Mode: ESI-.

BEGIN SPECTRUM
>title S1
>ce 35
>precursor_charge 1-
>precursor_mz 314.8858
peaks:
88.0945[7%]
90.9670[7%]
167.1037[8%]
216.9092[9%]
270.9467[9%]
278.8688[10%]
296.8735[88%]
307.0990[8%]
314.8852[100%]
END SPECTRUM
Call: Likely inorganic or metal-containing ion. (p = 0.65). Observed at 1346 s.

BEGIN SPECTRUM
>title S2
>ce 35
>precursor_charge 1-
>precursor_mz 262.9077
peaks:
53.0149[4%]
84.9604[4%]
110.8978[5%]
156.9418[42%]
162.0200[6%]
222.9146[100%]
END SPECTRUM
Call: Ion formula probably C9H2Cl3O3-. (p = 0.72). Observed at 1357 s.
Ranked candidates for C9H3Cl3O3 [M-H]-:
benzene-1,3,5-tricarbonyl chloride, O=C(Cl)c1cc(C(=O)Cl)cc(C(=O)Cl)c1: 0.22
benzene-1,2,4-tricarbonyl chloride, O=C(Cl)c1ccc(C(=O)Cl)c(C(=O)Cl)c1: 0.03
none of these: 0.75

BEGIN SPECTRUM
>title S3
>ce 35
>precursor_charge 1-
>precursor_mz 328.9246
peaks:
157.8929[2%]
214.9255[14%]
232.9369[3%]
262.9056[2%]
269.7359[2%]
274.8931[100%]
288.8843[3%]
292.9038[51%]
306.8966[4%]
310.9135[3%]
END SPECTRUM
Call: Likely inorganic or metal-containing ion. (p = 0.80). Observed at 1376 s.

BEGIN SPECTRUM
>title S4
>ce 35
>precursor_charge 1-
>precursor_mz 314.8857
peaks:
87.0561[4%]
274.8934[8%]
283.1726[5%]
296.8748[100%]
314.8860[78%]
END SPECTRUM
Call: Likely inorganic or metal-containing ion. (p = 0.65). Observed at 1373 s.

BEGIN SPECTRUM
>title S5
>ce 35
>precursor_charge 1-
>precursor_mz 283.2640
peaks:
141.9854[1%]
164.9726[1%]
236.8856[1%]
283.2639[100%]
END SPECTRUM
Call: Ion formula probably C18H35O2-. Observed at 1396 s.

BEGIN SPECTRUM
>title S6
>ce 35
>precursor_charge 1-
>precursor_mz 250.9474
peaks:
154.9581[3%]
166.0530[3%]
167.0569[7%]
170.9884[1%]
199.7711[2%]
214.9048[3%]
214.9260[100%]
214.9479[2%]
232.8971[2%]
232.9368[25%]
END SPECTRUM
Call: Likely inorganic or metal-containing ion. (p = 0.80). Observed at 1380 s.

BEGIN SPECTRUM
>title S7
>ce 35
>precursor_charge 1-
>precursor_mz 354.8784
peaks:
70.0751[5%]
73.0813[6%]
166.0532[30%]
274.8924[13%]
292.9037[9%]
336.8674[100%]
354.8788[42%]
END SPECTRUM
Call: Likely inorganic or metal-containing ion. (p = 0.80). Observed at 1360 s.

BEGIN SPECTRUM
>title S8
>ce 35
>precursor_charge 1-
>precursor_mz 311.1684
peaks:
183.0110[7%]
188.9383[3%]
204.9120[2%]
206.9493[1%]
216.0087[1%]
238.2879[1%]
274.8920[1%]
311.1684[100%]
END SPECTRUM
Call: Ion C17H27O3S-, likely [M-H]- of C17H28O3S; structure open. Observed at 1363 s.

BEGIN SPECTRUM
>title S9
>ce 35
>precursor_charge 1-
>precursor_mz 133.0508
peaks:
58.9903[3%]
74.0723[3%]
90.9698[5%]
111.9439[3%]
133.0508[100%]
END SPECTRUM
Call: Ion formula probably C5H9O4-. Observed at 1393 s.

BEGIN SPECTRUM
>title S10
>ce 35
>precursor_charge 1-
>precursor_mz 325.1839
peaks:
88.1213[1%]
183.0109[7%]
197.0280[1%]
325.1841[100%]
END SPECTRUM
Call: Ion C18H29O3S-, likely [M-H]- of C18H30O3S; structure open. Observed at 1366 s.

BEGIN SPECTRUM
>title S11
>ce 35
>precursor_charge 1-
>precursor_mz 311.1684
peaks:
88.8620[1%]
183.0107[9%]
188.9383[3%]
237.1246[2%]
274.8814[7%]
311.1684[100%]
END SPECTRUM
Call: Ion C17H27O3S-, likely [M-H]- of C17H28O3S; structure open. Observed at 1397 s.

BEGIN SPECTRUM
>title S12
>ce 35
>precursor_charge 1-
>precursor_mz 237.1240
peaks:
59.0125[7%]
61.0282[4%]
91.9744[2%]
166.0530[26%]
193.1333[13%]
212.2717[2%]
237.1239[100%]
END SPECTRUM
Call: Ion formula probably C12H17N2O3-. This scan alone may not settle the call. Observed at 1363 s.

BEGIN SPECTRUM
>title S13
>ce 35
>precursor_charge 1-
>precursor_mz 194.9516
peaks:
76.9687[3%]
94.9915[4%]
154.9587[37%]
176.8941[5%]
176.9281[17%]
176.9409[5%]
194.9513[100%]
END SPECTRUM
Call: Likely inorganic or metal-containing ion. (p = 0.80). Observed at 1360 s.

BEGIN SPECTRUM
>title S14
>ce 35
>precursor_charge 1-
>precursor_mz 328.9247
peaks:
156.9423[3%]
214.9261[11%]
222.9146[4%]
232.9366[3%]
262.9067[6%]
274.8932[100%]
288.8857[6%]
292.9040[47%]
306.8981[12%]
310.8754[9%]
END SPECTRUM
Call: Likely inorganic or metal-containing ion. (p = 0.80). Observed at 1353 s.

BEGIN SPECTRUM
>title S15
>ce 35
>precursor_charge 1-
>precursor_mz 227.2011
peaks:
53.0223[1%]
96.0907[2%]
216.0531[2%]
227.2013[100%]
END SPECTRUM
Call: Ion formula probably C14H27O2-. Observed at 1377 s.

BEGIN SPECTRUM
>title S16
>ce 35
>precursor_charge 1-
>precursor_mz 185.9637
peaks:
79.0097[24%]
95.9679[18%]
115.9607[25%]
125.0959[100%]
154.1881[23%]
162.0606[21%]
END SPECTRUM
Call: Likely inorganic or metal-containing ion. This scan alone may not settle the call. (p = 0.78). Observed at 1350 s.

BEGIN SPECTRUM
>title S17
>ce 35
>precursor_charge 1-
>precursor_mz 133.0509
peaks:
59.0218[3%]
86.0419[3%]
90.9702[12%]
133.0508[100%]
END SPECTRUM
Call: Ion formula probably C5H9O4-. Observed at 1370 s.

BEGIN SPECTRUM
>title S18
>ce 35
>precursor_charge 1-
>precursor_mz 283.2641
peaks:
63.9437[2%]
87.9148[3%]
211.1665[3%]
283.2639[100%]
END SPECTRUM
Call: Ion formula probably C18H35O2-. Observed at 1346 s.

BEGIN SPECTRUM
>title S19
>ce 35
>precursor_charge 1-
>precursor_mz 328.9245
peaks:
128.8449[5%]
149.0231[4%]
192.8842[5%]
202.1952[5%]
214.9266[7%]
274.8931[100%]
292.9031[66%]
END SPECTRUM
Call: Likely inorganic or metal-containing ion. (p = 0.80). Observed at 1400 s.

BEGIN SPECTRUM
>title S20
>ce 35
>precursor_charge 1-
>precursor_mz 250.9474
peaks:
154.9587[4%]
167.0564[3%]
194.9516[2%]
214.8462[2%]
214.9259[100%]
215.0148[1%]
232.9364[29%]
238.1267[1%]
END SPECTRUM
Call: Likely inorganic or metal-containing ion. (p = 0.80). Observed at 1356 s.

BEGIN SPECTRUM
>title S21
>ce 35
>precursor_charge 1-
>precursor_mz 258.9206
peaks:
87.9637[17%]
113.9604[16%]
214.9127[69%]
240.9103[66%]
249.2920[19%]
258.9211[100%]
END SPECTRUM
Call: Likely inorganic or metal-containing ion. (p = 0.65). Observed at 1386 s.

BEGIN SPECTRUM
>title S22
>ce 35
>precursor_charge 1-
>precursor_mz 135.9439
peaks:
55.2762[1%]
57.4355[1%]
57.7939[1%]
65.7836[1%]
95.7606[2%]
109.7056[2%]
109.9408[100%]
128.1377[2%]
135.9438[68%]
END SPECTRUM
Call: Likely inorganic or metal-containing ion. This scan alone may not settle the call. (p = 0.71). Observed at 1390 s.

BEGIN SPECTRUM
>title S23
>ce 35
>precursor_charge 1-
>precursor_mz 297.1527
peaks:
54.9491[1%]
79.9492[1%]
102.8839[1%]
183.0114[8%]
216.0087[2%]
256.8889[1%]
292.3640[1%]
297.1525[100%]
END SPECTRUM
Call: Ion formula probably C16H25O3S-. This scan alone may not settle the call. Observed at 1370 s.

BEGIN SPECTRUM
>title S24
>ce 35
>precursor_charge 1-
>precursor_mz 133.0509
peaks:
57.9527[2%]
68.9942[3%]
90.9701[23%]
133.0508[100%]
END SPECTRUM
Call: Ion formula probably C5H9O4-. Observed at 1346 s.

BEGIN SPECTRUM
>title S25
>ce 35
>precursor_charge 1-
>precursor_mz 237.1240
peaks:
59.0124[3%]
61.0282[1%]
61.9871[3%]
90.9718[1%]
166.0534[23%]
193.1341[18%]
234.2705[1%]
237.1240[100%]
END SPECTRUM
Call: Ion formula probably C12H17N2O3-. This scan alone may not settle the call. Observed at 1390 s.

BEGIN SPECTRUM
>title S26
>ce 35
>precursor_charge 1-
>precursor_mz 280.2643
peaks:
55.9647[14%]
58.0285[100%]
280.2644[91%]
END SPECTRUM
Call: Composition C18H34NO-; not identified further. This scan alone may not settle the call. Observed at 1393 s.

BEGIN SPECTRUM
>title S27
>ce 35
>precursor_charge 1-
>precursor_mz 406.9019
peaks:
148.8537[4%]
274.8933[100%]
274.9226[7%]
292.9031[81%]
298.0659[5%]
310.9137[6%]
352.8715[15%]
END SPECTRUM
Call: Likely inorganic or metal-containing ion. (p = 0.80). Observed at 1380 s.

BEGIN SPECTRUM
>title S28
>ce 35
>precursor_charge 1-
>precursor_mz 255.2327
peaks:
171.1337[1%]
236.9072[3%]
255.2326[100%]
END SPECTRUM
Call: Ion formula probably C16H31O2-. This scan alone may not settle the call. Observed at 1383 s.

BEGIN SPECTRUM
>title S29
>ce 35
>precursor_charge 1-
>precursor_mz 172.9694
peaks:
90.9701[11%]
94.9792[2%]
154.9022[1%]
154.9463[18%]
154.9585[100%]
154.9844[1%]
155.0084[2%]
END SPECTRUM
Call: Likely inorganic or metal-containing ion. (p = 0.80). Observed at 1349 s.

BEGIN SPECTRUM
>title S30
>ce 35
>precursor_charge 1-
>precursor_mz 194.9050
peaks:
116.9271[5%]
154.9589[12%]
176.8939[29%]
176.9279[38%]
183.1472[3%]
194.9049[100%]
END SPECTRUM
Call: Likely inorganic or metal-containing ion. (p = 0.80). Observed at 1383 s.

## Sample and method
Species: Mus musculus
Instrument: Thermo Q Exactive Orbitrap
Study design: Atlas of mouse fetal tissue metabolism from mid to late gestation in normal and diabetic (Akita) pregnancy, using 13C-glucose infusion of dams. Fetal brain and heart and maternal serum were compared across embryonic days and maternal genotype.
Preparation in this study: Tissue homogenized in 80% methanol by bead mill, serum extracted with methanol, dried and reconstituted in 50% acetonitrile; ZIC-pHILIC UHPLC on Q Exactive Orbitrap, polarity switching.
Health: diabetic pregnancy (hyperglycemic)
Material: fetal heart
Time: embryonic day 15
Genotype: Akita diabetic dam
Treatment: 13C-glucose infusion of dam for 3 hours
Dataset: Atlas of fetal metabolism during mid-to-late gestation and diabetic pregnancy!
